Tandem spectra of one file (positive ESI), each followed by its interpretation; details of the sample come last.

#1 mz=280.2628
strong (>30%): 252.230 [C16H30NO+ (C2H4 lost)] 235.206 [C16H27O+ (C2H7N lost)] 234.222 201.045 135.080 [C9H11O+ (C9H23N lost)] 124.111 [C8H14N+ (C10H20O lost)] 107.083 [C8H11+ (C10H23NO lost)] 105.067
medium (5-30%): 263.236 [C18H31O+ (NH3 lost)] 262.253 [C18H32N+ (H2O lost)] 137.093 134.096 [C9H12N+ (C9H22O lost)] 133.063 129.102 123.081 [C8H11O+ (C10H23N lost)] 121.100 [C9H13+ (C9H21NO lost)] 119.085 [C9H11+ (C9H23NO lost)] 111.079 [C7H11O+ (C11H23N lost)] 108.087 100.074 [C5H10NO+ (C13H24 lost)] 96.079 [C6H10N+ (C12H24O lost)] 95.085 [C7H11+ (C11H23NO lost)]
ID: C18H34NO+; most likely C18H33NO as [M+H]+. No structure assigned. (p = 0.72). Observed at 526 s.
Candidates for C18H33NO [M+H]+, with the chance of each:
- 1-(8-methyl-8-azabicyclo[3.2.1]octan-3-yl)decan-1-one, CCCCCCCCCC(=O)C1CC2CCC(C1)N2C, p=0.11
- 1-(9-azabicyclo[3.3.1]nonan-3-yl)decan-1-one, CCCCCCCCCC(=O)C1CC2CCCC(C1)N2, p=0.04
- something else, p=0.85

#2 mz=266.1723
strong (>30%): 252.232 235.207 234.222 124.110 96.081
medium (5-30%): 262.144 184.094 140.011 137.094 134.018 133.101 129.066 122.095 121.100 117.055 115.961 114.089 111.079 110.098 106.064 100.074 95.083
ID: By mass alone: 96.081 C6H10N+. Observed at 778 s.

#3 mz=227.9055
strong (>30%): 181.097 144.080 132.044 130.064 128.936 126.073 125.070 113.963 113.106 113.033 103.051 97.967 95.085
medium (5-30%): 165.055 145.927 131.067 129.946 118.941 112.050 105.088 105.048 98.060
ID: No annotation. Observed at 133 s.

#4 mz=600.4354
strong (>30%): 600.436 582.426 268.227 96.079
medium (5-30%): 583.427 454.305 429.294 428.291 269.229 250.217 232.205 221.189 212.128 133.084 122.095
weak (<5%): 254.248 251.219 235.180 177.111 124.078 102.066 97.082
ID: Ranked ion formulas (unconfirmed): C33H63NO6P+, score 0.57; C40H58NO3+, score 0.31; C35H58N3O5+, score 0.11. If right, neutral C33H62NO6P, [M+H]+. Under C33H63NO6P+: peaks explained: 582.426 C33H61NO5P+, 454.305 C25H45NO4P+, 428.291 C23H43NO4P+, 268.227 C16H30NO2+, 254.248 C16H32NO+, 250.217 C16H28NO+, 232.205 C16H26N+, 221.189 C15H25O+, 212.128 C11H18NO3+, 122.095 C8H12N+, 96.079 C6H10N+. Precursor loses H2O to 582.426. Observed at 557 s.

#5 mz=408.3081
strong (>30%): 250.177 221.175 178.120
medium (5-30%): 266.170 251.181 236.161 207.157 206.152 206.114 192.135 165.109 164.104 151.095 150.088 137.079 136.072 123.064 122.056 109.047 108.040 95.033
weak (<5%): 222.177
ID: Ranked ion formulas (unconfirmed): C24H42NO4+, score 0.72. Under C24H42NO4+: main product ions: 266.170 C15H24NO3+, 250.177 C15H24NO2+, 236.161 C14H22NO2+, 221.175 C11H25O4+, 206.152 C13H20NO+, 206.114 C12H16NO2+, 192.135 C12H18NO+, 178.120 C11H16NO+, 164.104 C10H14NO+, 151.095 C6H15O4+, 137.079 C5H13O4+, 123.064 C4H11O4+, 109.047 C3H9O4+, 95.033 C2H7O4+. Observed at 785 s.

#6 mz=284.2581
strong (>30%): 284.258 [C17H34NO2+ (precursor)] 266.248 [C17H32NO+ (H2O lost)] 249.221 [C17H29O+ (H2O + NH3 lost)] 248.237 [C17H30N+ (2 H2O lost)] 221.190 [C15H25O+ (C2H9NO lost)] 124.110 [C8H14N+ (C9H20O2 lost)] 98.095 [C6H12N+ (C11H22O2 lost)] 95.084 [C7H11+ (C10H23NO2 lost)]
medium (5-30%): 267.250 250.223 246.220 137.094 [C9H13O+ (C8H21NO lost)] 134.095 [C9H12N+ (C8H22O2 lost)] 126.090 [C7H12NO+ (C10H22O lost)] 125.114 122.096 [C8H12N+ (C9H22O2 lost)] 121.099 [C9H13+ (C8H21NO2 lost)] 110.095 [C7H12N+ (C10H22O2 lost)] 109.099 [C8H13+ (C9H21NO2 lost)] 100.074 [C5H10NO+ (C12H24O lost)] 96.080 [C6H10N+ (C11H24O2 lost)] 95.046 [C6H7O+ (C11H27NO lost)]
ID: Tentatively Streptoaminal-8n, CCCCCCCCC1CC(O)CC2(CCCCN2)O1 or a related isomer (C17H33NO2, [M+H]+). (p = 0.51). Observed at 487 s.
Candidates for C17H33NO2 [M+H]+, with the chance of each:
- Streptoaminal-8n, CCCCCCCCC1CC(O)CC2(CCCCN2)O1, p=0.26
- something else, p=0.74

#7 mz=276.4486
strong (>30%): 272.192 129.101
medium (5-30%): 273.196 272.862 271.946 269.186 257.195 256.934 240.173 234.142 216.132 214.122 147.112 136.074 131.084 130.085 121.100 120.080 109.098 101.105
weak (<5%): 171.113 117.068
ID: No annotation. Observed at 226 s.

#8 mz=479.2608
strong (>30%): 479.260 [C24H40NaO8+ (precursor)]
medium (5-30%): 365.193 251.125
weak (<5%): 439.126 389.124 370.224 367.202 [C18H32NaO6+ (C6H8O2 lost)] 366.195 363.177 [C18H28NaO6+ (C6H12O2 lost)] 283.177 269.133 252.130 251.165 238.908 184.888 177.111 [C8H17O4+] 137.056 [C6H10NaO2+] 133.086 [C6H13O3+] 118.971 115.074 [C6H11O2+] 98.066 97.063
ID: Best ion formula, uncertain: C24H40NaO8+. This ion alone may not settle the call. (p = 0.80). Observed at 728 s.

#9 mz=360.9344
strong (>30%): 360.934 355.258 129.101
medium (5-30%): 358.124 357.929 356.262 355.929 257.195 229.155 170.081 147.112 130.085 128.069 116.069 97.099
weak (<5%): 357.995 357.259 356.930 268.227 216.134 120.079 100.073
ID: By mass alone: 116.069 C5H10NO2+, 97.099 C7H13+. Observed at 332 s.

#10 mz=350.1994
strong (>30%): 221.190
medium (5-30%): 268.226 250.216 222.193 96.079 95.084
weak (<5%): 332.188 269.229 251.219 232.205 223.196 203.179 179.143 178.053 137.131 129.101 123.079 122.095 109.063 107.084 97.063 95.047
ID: Ranked ion formulas (unconfirmed): C16H32NO5S+, score 0.14. Observed at 369 s.

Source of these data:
Sample origin: Xenorhabdus
Instrument: impact
Preparation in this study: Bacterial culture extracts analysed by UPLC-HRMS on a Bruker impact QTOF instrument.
Title: Xenorhabdus Photorhabdus GoetheUni
MassIVE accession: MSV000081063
